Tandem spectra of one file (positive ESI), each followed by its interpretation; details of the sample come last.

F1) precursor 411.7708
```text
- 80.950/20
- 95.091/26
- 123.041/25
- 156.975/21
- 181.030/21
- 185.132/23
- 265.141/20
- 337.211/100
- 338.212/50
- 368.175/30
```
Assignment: Formula: undetermined. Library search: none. Retention time: 610 s.

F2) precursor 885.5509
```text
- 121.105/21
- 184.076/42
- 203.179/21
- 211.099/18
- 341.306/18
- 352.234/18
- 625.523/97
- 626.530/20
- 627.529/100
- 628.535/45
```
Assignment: Formula: undetermined. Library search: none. Retention time: 612 s.

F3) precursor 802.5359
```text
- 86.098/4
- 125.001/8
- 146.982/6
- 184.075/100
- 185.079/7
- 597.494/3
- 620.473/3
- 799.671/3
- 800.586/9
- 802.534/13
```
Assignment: Tentative composition C44H78NNaO8P+. Confidence 0.87. Retention time: 626 s.
Assigned peaks: 86.098 C5H12N+; 802.534 C44H78NNaO8P+ (precursor)

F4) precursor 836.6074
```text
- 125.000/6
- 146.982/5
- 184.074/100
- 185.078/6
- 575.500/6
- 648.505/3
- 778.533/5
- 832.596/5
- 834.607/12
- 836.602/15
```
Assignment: Likely the lipid PC 40:6 (C48H84NO8P, [M+H]+). The selected precursor is its M+2 isotope peak. Confidence 0.71. Retention time: 629 s.

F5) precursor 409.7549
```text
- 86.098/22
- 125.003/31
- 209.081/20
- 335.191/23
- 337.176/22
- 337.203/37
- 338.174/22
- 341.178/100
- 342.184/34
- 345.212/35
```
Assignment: Formula: undetermined. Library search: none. Retention time: 631 s.

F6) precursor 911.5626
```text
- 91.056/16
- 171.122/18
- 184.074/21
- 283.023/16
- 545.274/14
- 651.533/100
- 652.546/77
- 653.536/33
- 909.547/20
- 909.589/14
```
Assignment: Likely the lipid PI 40:6 (C49H83O13P, [M+H]+). Confidence 0.74. Retention time: 635 s.
Assigned peaks: 91.056 C7H7+; 184.074 C9H12O4+•; 283.023 C8H12O9P+; 545.274 C23H46O12P+

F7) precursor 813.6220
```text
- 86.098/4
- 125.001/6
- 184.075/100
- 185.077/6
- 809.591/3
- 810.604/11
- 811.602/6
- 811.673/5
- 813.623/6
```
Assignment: Likely the lipid PC 38:3 (C46H86NO8P, [M+H]+). The selected precursor is its M+1 isotope peak. Confidence 0.90. Retention time: 646 s.

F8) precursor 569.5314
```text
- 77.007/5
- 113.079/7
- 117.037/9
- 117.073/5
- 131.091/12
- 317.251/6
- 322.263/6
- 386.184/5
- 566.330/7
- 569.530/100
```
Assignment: Formula: undetermined. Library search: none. Retention time: 648 s.

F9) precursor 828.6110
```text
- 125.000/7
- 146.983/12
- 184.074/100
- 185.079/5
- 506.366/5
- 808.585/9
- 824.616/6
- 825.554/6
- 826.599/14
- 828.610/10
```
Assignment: Ion C46H87NO9P+, likely [M+H]+ of C46H86NO9P; structure open. Confidence 0.74. Retention time: 649 s.
Assigned peaks: 125.000 C2H6O4P+; 184.074 C5H15NO4P+; 506.366 C26H53NO6P+; 828.610 C46H87NO9P+ (precursor)

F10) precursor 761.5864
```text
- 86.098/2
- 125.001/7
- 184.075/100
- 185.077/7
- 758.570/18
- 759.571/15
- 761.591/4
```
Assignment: Likely the lipid PC 34:1 (C42H82NO8P, [M+H]+). The selected precursor is its M+1 isotope peak. Confidence 0.87. Retention time: 654 s.

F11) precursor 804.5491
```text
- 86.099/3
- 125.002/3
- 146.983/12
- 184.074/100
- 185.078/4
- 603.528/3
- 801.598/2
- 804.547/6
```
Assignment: Likely the lipid PC 38:7 (C46H78NO8P, [M+H]+). A better scan would help confirm this. Confidence 0.71. Retention time: 665 s.
Assigned peaks: 184.074 C5H15NO4P+

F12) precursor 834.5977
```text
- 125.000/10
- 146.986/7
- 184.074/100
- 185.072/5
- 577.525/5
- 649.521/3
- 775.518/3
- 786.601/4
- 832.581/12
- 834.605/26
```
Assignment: Likely the lipid PC 40:6 (C48H84NO8P, [M+H]+). Confidence 0.90. Retention time: 671 s.
Assigned peaks: 146.986 C4H4O4P+; 184.074 C5H15NO4P+; 577.525 C37H69O4+; 834.605 C48H85NO8P+ (precursor)

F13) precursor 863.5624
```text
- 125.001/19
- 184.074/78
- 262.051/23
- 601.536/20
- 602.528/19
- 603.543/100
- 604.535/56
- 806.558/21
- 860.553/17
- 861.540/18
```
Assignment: Formula: undetermined. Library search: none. Retention time: 672 s.

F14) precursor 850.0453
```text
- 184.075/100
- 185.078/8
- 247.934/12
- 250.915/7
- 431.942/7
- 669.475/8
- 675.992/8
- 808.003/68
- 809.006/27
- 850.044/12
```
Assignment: Neutral losses: C3H6 to 808.003. Formula: undetermined. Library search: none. Retention time: 675 s.

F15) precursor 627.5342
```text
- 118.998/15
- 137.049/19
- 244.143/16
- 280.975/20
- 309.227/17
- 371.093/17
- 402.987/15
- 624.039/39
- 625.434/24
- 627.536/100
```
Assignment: Formula: undetermined. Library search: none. Retention time: 677 s.

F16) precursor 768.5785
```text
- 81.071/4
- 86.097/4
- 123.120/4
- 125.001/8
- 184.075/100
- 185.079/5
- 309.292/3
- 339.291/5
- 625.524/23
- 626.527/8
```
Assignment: Tentative composition C44H81NO7P+. The selected precursor is its M+2 isotope peak. Confidence 0.61. Retention time: 677 s.

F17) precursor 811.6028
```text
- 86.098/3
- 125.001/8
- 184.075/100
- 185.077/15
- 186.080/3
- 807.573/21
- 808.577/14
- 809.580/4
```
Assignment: Likely the lipid PC 38:4 (C46H84NO8P, [M+H]+). The selected precursor is its M+1 isotope peak. Confidence 0.85. Retention time: 694 s.

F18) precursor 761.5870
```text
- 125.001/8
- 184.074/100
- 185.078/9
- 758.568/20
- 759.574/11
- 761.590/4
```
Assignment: Likely the lipid PC 34:1 (C42H82NO8P, [M+H]+). The selected precursor is its M+1 isotope peak. Confidence 0.85. Retention time: 695 s.

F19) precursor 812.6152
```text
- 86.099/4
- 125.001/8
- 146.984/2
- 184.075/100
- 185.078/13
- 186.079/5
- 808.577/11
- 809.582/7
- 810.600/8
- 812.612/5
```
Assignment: Ion C46H87NO8P+, likely [M+H]+ of C46H86NO8P; structure open. A better scan would help confirm this. Confidence 0.92. Retention time: 702 s.
Assigned peaks: 125.001 C2H6O4P+; 184.075 C5H15NO4P+

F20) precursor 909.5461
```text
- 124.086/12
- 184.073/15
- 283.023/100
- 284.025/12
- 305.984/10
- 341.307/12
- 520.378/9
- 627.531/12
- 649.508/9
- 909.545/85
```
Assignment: Formula: undetermined. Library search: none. Retention time: 718 s.

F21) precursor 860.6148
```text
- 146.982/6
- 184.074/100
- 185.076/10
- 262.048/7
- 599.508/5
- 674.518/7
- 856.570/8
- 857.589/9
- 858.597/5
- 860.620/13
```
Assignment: Likely the lipid PC 42:7 (C50H86NO8P, [M+H]+). Confidence 0.83. Retention time: 729 s.
Assigned peaks: 184.074 C5H15NO4P+; 262.048 C9H13NO6P+; 599.508 C39H67O4+; 674.518 C37H73NO7P+; 860.620 C50H87NO8P+ (precursor)

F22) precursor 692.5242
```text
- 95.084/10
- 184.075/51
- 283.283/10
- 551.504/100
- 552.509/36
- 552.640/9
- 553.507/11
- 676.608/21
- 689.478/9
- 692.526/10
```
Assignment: Composition C37H75NO8P+; not identified further. Retention time: 768 s.

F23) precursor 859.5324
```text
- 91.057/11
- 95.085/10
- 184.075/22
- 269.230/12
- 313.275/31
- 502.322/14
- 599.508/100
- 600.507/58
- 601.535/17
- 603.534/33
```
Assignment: Ion C45H80O13P+, likely [M+H]+ of C45H79O13P; structure open. Confidence 0.80. Retention time: 799 s.
Assigned peaks: 95.085 C7H11+; 184.075 C9H12O4+•; 269.230 C20H29+; 313.275 C19H37O3+; 502.322 C30H47O4P+•; 599.508 C39H67O4+; 601.535 C36H74O4P+

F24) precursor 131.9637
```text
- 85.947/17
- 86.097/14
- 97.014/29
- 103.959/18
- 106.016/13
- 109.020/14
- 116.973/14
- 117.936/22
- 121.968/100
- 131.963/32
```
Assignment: Reads as inorganic or metal-containing ion. A better scan would help confirm this. Confidence 0.78. Retention time: 799 s.

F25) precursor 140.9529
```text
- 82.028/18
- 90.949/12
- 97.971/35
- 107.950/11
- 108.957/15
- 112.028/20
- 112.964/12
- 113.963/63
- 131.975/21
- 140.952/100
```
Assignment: Reads as inorganic or metal-containing ion. Confidence 0.65. Retention time: 822 s.

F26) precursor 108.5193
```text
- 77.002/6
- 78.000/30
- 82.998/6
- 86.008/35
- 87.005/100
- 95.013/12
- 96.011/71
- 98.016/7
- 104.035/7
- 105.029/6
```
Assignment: Formula: undetermined. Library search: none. Retention time: 823 s.

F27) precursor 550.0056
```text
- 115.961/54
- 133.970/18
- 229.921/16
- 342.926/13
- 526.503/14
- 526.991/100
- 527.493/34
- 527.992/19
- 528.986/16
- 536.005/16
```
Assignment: Reads as inorganic or metal-containing ion. Confidence 0.65. Retention time: 829 s.

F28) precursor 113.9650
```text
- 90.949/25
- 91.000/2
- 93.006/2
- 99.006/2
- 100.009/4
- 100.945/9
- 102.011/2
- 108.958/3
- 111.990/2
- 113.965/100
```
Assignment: Reads as inorganic or metal-containing ion. Confidence 0.80. Retention time: 830 s.

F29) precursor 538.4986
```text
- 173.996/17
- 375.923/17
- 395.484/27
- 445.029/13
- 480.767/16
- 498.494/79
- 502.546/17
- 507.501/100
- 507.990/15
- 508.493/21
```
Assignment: Neutral losses: CH2O to 508.493. Formula: undetermined. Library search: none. Retention time: 830 s.

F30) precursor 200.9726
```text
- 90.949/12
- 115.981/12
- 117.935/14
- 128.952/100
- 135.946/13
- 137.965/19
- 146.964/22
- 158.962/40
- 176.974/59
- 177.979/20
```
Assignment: Reads as inorganic or metal-containing ion. Confidence 0.80. Retention time: 863 s.

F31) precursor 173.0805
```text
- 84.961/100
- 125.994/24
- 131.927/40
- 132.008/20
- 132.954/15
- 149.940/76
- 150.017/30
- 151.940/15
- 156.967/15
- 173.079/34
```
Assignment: Tentative composition C8H13O4+. The call may need more than this one scan. Much of the strong signal is not assigned to this ion. Retention time: 864 s.

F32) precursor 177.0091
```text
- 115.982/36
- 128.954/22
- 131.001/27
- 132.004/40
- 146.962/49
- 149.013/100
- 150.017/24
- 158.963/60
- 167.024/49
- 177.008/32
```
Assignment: Formula: undetermined. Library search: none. Retention time: 882 s.

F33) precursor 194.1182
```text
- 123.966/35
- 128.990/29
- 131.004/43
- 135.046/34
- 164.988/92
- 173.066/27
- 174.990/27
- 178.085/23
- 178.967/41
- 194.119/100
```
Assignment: Tentative composition C11H16NO2+. Much of the strong signal is not assigned to this ion. Retention time: 889 s.

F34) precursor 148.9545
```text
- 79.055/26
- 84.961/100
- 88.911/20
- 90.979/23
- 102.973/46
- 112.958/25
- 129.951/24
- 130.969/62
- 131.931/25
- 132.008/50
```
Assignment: Reads as inorganic or metal-containing ion. Confidence 0.65. Retention time: 890 s.

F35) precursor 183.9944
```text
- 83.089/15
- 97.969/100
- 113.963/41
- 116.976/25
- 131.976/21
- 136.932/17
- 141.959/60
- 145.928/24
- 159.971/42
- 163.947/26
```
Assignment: Reads as inorganic or metal-containing ion. Confidence 0.65. Retention time: 900 s.

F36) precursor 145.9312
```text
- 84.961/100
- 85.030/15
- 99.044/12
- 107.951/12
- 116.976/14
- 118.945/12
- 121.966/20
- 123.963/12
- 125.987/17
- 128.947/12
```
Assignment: Reads as inorganic or metal-containing ion. Confidence 0.65. Retention time: 901 s.

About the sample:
Organism or sample type: Mus musculus
Mass spectrometer: maXis 4G
Preparation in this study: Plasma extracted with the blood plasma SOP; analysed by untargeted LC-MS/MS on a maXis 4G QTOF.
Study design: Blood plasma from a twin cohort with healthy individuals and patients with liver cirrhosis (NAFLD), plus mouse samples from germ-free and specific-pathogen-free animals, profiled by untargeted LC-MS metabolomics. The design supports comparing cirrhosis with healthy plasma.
This injection: group: specific-pathogen-free mouse
Study: Nobel twin study blood plasma
Accession: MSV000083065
